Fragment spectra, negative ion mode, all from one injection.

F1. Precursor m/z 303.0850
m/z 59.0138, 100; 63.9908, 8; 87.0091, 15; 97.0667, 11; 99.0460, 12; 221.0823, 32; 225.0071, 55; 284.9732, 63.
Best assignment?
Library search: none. Formula: undetermined. The spectrum may be mixed. RT 0.8 min. CE 30.

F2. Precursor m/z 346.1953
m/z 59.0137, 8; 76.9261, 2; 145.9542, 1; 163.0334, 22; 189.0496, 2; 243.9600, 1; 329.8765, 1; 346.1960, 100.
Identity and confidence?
Best ion formula, uncertain: C17H29O7-. The selected precursor is its M+1 isotope peak. RT 0.8 min. CE 30.

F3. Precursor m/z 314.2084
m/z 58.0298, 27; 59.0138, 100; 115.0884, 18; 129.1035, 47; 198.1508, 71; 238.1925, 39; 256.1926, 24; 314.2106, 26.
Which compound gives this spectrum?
Best ion formula, uncertain: C15H28N3O4-. A better scan would help confirm this. The spectrum may be mixed. RT 0.8 min. CE 30.
Assigned peaks: 314.2106: precursor; 256.1926: C14H26NO3- (CH2N2O lost); 238.1925: C13H24N3O- (C2H4O3 lost); 198.1508: C11H20NO2-; 129.1035: C6H13N2O-; 115.0884: C5H11N2O-; 59.0138: C2H3O2-; 58.0298: C2H4NO-

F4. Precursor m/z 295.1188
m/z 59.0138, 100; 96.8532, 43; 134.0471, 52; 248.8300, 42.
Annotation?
Best ion formula, uncertain: C15H19O6-. A better scan would help confirm this. The spectrum may be mixed. RT 0.8 min. CE 30.

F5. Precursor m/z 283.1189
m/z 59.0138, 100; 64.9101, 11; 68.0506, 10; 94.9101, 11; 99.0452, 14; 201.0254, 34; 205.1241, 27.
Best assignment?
Best ion formula, uncertain: C14H19O6-. A better scan would help confirm this. The spectrum may be mixed. RT 0.8 min. CE 30.
Assigned peaks: 205.1241: C13H17O2- (CH2O4 lost); 99.0452: C5H7O2-; 59.0138: C2H3O2-

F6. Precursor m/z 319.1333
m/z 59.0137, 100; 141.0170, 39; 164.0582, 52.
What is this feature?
C13H23N2O5S-; most likely C13H24N2O5S as [M-H]-. No structure assigned. A better scan would help confirm this. RT 0.8 min. CE 30.
Assigned peaks: 164.0582: C8H8N2O2-•; 59.0137: C2H3O2-
Chance of each structure for C13H24N2O5S [M-H]-: CC(=O)OC(C(=O)NCCC(=O)NCCS)C(C)(C)CO (in silico) 8%; CC(=O)OCC(C)(C)C(O)C(=O)NCCC(=O)NCCS 4%; none of these 88%

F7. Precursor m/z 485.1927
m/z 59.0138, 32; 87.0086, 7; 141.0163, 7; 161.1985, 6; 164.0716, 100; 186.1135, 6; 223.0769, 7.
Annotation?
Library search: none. Candidate ion formulas, none certain: C25H29N2O8- (score 0.72, explains 82%). Top candidate: [M-H]- of C25H30N2O8. If C25H29N2O8-: main product ions: 223.0769 C15H11O2-, 186.1135 C9H16NO3-, 164.0716 C9H10NO2-, 87.0086 C3H3O3-, 59.0138 C2H3O2-. RT 0.8 min. CE 30.

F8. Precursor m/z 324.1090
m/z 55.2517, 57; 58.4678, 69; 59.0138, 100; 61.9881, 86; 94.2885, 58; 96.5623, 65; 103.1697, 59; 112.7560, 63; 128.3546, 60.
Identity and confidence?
Best ion formula, uncertain: C15H18NO7-. This ion alone may not settle the call. Much of the strong signal is not assigned to this ion. RT 0.8 min. CE 30.

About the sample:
Source: Caenorhabditis elegans
Mass spectrometer: Thermo Orbitrap ID-X Tribrid
Run details: medium: NGM plates with OP50, 51 mM NaCl; material: whole worms (day 1 adults); genotype: osm-8(dr170) ptr-23(dr180) double mutant; method: negative mode lipidomics, C18; time: day 1 adult; sample source: C.Elegans tissue
Title: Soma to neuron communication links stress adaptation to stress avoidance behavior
